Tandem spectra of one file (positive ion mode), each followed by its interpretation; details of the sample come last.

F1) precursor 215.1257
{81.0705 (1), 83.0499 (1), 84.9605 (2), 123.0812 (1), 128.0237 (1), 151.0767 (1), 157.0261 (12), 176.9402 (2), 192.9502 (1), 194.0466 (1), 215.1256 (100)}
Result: Tentative composition C9H20NaO4+. Another ion of the same compound would help confirm this. RT 108 s.

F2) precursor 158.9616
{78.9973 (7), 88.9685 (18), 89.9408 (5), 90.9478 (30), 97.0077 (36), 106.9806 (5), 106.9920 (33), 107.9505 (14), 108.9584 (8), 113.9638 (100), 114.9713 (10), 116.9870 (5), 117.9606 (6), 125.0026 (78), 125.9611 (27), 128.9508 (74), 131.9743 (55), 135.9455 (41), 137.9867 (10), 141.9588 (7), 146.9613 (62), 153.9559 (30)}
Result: Reads as inorganic or metal-containing ion. RT 110 s.

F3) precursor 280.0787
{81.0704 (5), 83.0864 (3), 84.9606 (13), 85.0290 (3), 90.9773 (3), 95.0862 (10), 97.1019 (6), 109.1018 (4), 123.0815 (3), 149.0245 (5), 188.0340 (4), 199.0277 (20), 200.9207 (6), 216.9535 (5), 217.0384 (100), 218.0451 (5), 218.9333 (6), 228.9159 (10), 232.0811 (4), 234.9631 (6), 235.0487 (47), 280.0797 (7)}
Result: Tentative composition C11H15NNaO6+. This scan alone may not settle the call. Some main peaks are unassigned, so the spectrum may be mixed. RT 102 s.

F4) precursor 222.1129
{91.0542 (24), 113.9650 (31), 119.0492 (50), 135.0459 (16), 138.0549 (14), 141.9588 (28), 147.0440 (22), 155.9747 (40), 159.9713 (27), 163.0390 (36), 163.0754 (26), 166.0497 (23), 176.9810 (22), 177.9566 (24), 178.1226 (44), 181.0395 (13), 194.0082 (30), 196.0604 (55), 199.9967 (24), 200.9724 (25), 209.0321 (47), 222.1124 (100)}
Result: Ion formula C12H16NO3+; adduct and structure open. This scan alone may not settle the call. Some main peaks are unassigned, so the spectrum may be mixed. RT 103 s.

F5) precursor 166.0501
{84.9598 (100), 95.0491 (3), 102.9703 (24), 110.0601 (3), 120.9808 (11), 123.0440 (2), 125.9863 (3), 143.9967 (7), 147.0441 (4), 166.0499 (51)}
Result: Probably not a sample metabolite as such: calcium adduct ion, CaC2H12N3O3+. RT 102 s.

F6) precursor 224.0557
{93.0700 (15) = C7H9+, 105.0337 (42) = C7H5O+, 113.9637 (20), 124.0407 (20), 138.0549 (48) = C7H8NO2+ (C3H2O3 lost), 147.0445 (16) = C9H7O2+ (CH3NO3 lost), 153.0420 (24) = C7H7NO3+•, 155.9747 (26), 158.9966 (21), 159.9693 (23), 165.0570 (16), 166.0521 (35), 177.0069 (12), 177.9565 (17), 181.0399 (17), 194.0083 (55), 196.0605 (100) = C9H10NO4+ (CO lost), 197.0121 (13), 197.0667 (13), 200.9720 (20), 209.0320 (72) = C9H7NO5+•, 224.0556 (62) = precursor}
Result: Ion formula C10H10NO5+; adduct and structure open. This scan alone may not settle the call. RT 105 s.

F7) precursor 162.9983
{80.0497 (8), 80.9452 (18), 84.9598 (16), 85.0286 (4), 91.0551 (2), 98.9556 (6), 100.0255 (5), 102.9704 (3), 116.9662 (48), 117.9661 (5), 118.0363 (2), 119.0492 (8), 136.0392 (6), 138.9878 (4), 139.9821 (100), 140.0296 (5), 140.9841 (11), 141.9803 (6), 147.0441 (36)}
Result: Reads as inorganic or metal-containing ion. RT 104 s.

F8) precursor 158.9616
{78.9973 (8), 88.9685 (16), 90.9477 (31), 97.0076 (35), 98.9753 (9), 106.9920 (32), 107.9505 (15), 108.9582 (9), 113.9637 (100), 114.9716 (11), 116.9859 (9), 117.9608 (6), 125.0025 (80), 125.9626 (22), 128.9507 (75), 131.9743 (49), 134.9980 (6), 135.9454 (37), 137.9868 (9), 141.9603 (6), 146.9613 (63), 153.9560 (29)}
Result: Reads as inorganic or metal-containing ion. RT 104 s.

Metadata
Sample origin: Zea mays with Bacillus subtilis
Acquired on: Q-Exactive
Preparation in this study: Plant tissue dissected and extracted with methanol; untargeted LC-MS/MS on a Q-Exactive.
Extract: methanol
Material: corn plant tissue
Treatment: Bacillus subtilis inoculation
Project: Corn-Bacillus Interaction V
Keywords: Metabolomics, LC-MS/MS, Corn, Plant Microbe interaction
